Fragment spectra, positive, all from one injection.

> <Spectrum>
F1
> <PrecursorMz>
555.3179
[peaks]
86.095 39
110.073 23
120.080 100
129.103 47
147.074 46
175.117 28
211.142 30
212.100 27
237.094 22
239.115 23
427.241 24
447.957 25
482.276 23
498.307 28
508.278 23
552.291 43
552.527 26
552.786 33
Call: Small ions: 147.074 C5H11N2O3+, 120.080 C8H10N+, 86.095 C5H12N+. Often a marker: 120.080 (phenylalanine immonium), 86.095 (leucine or isoleucine immonium); isomers are possible. Elutes at 273 s.

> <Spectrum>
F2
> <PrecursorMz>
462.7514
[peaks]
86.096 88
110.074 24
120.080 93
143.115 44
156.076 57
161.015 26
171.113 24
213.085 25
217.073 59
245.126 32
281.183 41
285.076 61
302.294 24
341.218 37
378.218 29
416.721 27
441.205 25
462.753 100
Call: Small ions: 120.080 C8H10N+, 86.096 C5H12N+. Often a marker: 120.080 (phenylalanine immonium), 86.096 (leucine or isoleucine immonium); isomers are possible. Elutes at 277 s.

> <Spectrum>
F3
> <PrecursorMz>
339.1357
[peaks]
104.049 12 [C7H6N+]
120.079 21 [C8H10N+]
122.028 13
131.087 21 [C7H15S+]
137.058 11 [C8H9O2+]
146.062 17 [C6H12NOS+]
166.086 100 [C9H12NO2+]
174.061 13
200.037 13 [C8H10NO3S+]
216.989 12
250.053 12 [C12H12NO3S+ (loss of C4H11NO)]
255.961 9
278.110 11
280.985 20
303.183 13
311.229 11
319.145 12
321.242 11
Call: Likely formula C16H22N2O4S ([M+H]+, ion C16H23N2O4S+). Likely class: Carboxylic acids and derivatives. Elutes at 293 s.
Ranked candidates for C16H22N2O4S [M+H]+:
- N-acetyl-methionyl-phenylalanine, CSCCC(NC(C)=O)C(=O)NC(Cc1ccccc1)C(=O)O: 0.43
- CSCCCC(NC=O)C(=O)NC(Cc1ccccc1)C(=O)O (in silico): 0.03
- none of these: 0.54

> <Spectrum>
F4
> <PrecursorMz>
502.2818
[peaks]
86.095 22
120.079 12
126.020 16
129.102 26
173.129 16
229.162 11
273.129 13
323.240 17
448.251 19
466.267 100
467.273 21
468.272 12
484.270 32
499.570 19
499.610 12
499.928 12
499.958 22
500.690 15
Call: Best ion formula, uncertain: C25H44NO7S+. Elutes at 294 s.

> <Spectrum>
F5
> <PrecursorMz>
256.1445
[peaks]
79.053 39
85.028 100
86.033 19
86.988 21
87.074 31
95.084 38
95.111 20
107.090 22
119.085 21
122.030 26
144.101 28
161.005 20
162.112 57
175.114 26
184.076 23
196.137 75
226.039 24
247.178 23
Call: Small ions: 119.085 C9H11+. Elutes at 340 s.

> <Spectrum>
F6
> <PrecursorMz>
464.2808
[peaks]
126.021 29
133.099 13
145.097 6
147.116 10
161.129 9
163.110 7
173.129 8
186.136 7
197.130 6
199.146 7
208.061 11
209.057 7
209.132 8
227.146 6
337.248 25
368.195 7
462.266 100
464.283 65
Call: Best ion formula, uncertain: C26H42NO4S+. This scan alone may not settle the call. Elutes at 350 s.

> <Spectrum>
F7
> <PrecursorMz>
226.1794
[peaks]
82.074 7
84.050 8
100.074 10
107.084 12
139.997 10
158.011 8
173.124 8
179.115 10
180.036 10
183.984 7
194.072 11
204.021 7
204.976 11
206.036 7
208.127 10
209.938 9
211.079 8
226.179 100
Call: Best ion formula, uncertain: C13H24NO2+. This scan alone may not settle the call. Elutes at 358 s.

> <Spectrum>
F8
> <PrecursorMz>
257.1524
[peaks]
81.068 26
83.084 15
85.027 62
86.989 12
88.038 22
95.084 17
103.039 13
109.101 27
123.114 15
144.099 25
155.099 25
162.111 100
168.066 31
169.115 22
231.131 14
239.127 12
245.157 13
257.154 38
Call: Best ion formula, uncertain: C17H21O2+. This scan alone may not settle the call. Some main peaks are unassigned, so the spectrum may be mixed. Elutes at 360 s.

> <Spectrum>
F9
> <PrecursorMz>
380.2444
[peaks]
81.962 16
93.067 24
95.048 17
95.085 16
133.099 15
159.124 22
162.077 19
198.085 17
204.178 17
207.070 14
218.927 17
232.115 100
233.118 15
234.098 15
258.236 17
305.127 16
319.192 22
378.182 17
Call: Small ions: 95.085 C7H11+. Elutes at 361 s.

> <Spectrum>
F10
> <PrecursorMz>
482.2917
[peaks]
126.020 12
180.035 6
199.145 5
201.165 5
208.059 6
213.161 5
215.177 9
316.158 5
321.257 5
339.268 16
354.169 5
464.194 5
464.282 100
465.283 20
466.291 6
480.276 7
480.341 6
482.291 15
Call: Precursor loses H2O to 464.282. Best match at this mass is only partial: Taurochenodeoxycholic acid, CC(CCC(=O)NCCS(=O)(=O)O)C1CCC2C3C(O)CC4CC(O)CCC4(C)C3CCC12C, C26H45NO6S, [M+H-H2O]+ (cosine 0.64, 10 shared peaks). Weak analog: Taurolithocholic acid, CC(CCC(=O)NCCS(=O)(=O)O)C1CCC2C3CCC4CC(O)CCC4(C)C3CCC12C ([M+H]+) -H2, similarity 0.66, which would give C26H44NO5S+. Elutes at 364 s.

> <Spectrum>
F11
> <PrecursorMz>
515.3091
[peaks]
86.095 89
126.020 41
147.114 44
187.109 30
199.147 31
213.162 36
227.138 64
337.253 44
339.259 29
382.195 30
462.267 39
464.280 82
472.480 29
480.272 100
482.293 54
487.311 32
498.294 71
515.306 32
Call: Precursor loses CO to 487.311, H2O + NH3 to 480.272. Small ions: 86.095 C5H12N+. Often a marker: 86.095 (leucine or isoleucine immonium); isomers are possible. Elutes at 365 s.

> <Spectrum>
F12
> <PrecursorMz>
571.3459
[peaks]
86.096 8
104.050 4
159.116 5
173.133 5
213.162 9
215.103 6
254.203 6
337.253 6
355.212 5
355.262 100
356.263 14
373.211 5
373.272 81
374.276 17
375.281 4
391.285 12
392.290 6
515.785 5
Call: Composition C30H51O10+; not identified further. Some main peaks are unassigned, so the spectrum may be mixed. Elutes at 365 s.

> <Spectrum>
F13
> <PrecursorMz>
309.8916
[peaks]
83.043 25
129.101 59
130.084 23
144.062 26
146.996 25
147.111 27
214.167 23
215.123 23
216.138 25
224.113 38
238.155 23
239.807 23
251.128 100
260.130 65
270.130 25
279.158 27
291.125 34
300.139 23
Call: Unassigned. Elutes at 374 s.

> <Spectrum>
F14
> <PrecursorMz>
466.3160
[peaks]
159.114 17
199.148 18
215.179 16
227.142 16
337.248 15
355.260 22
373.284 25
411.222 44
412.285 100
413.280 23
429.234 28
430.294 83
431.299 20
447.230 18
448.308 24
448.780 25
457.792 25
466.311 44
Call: Composition C26H44NO6+; not identified further. Elutes at 374 s.

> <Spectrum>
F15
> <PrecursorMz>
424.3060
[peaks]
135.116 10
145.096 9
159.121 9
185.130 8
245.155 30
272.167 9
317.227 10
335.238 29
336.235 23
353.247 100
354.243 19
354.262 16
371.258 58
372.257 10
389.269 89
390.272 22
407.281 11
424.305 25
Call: Likely 7-Ketodeoxycholic acid, CC(CCC(=O)O)C1CCC2C3C(=O)CC4CC(O)CCC4(C)C3CC(O)C12C or a close isomer (C24H38O5, [M+NH4]+). Elutes at 382 s.

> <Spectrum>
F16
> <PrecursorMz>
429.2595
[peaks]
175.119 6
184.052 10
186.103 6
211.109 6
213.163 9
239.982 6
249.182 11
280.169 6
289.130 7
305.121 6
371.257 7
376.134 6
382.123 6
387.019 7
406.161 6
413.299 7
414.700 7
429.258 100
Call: Composition C24H38NaO5+; not identified further. This ion alone may not settle the call. Elutes at 383 s.

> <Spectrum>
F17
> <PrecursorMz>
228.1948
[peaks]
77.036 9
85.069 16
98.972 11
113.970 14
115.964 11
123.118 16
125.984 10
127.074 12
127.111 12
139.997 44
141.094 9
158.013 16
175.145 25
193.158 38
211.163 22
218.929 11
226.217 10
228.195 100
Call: Composition C13H26NO2+; not identified further. Elutes at 389 s.

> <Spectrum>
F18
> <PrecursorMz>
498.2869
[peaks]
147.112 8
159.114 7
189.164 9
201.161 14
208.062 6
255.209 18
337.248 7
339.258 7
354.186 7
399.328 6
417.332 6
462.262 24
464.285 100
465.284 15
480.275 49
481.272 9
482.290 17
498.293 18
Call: Composition C26H44NO6S+; not identified further. Elutes at 391 s.

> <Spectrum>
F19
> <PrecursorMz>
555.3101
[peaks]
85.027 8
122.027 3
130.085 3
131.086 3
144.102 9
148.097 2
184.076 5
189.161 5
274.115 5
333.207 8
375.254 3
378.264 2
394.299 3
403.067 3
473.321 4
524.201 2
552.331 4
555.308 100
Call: No annotation. Elutes at 405 s.

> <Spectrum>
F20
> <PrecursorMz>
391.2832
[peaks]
133.098 4
159.115 4 [C12H15+]
161.126 4
171.114 4
175.147 5 [C13H19+]
193.120 6 [C12H17O2+]
199.146 4 [C15H19+]
207.137 5 [C13H19O2+]
213.161 11 [C16H21+]
245.153 4 [C16H21O2+]
261.182 4
337.251 4
355.263 100 [C24H35O2+ (loss of 2 H2O)]
356.262 18
357.272 3
373.273 22 [C24H37O3+ (loss of H2O)]
374.273 5
391.282 12 [C24H39O4+ (precursor)]
Call: Likely cholic acid, CC(CCC(=O)O)C1CCC2C3C(O)CC4CC(O)CCC4(C)C3CC(O)C12C or a close isomer (C24H40O5, [M+H-H2O]+). Elutes at 408 s.
Ranked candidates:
- cholic acid, CC(CCC(=O)O)C1CCC2C3C(O)CC4CC(O)CCC4(C)C3CC(O)C12C as [M+H-H2O]+: 0.18
- CC(CCC(=O)O)C1CCC2C3CCC4CC(O)CCC4(C)C34OC4CC12C as [M+H]+: 0.04
- 3beta-Hydroxy-11-oxo-5beta-cholan-24-oic Acid, CC(CCC(=O)O)C1CCC2C3CCC4CC(O)CCC4(C)C3C(=O)CC12C as [M+H]+: 0.04
- CC(CCC(=O)O)C1CCC2C3C(O)CC4CC(O)CCC4(C)C3C(O)CC12C as [M+H-H2O]+: 0.04
- 3alpha,12alpha,15alpha-Trihydroxy-5beta-cholan-24-oic Acid, CC(CCC(=O)O)C1CC(O)C2C3CCC4CC(O)CCC4(C)C3CC(O)C12C as [M+H-H2O]+: 0.04
- none of these: 0.66

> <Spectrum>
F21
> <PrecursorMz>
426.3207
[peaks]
141.024 4
145.102 4
167.980 4
195.133 6
199.148 6 [C15H19+]
259.173 6
319.247 4 [C17H35O5+]
334.047 5
337.256 6
355.264 100 [C24H35O2+ (loss of H9NO3)]
356.223 5
356.270 10
373.276 40
374.280 6
391.277 6
391.307 5
422.673 4
426.323 14 [C24H44NO5+ (precursor)]
Call: Likely formula C24H40O5 ([M+NH4]+, ion C24H44NO5+). Likely class: Steroids and steroid derivatives. Elutes at 409 s.
Ranked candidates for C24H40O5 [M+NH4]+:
- 1,3,12-Trihydroxycholan-24-oic acid, CC(CCC(=O)O)C1CCC2C3CCC4CC(O)CC(O)C4(C)C3CC(O)C12C: 0.04
- avicholic acid, CC(CCC(=O)O)C1C(O)CC2C3C(O)CC4CC(O)CCC4(C)C3CCC21C: 0.03
- 1beta,3alpha,7alpha-Trihydroxy-5beta-cholan-24-oic Acid, CC(CCC(=O)O)C1CCC2C3C(O)CC4CC(O)CC(O)C4(C)C3CCC12C: 0.03
- none of these: 0.90

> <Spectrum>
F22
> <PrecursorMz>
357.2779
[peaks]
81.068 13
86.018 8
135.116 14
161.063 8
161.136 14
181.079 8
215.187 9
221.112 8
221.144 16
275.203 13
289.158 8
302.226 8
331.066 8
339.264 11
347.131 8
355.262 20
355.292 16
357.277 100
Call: Best ion formula, uncertain: C24H37O2+. Elutes at 420 s.

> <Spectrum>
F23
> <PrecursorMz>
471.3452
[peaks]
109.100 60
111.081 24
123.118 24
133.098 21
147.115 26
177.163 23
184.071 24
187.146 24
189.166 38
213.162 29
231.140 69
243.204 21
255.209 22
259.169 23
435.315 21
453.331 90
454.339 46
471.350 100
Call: Precursor loses H2O to 453.331. Small ions: 147.115 C11H15+, 109.100 C8H13+. Elutes at 431 s.

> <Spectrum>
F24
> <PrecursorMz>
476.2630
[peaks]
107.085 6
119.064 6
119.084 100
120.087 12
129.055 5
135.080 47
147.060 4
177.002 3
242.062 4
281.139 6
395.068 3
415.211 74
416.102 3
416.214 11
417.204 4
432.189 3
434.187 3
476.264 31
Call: Small ions: 129.055 C6H9O3+, 107.085 C8H11+. Elutes at 451 s.

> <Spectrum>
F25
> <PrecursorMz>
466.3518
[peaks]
85.027 11 [C4H5O2+]
93.069 1 [C7H9+]
95.079 1
123.113 2
125.061 1
145.049 3 [C6H9O4+]
149.073 1
184.076 1
219.215 1
274.089 1
325.669 1
361.081 1
365.264 2 [C22H37O4+]
424.327 2
425.336 1
434.752 1
464.335 2
466.353 100 [C27H48NO5+ (precursor)]
Call: Best ion formula, uncertain: C27H48NO5+. Elutes at 483 s.

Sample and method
Species: Mus musculus
Mass spectrometer: maXis
Sample: health: autism spectrum disorder model
Dataset: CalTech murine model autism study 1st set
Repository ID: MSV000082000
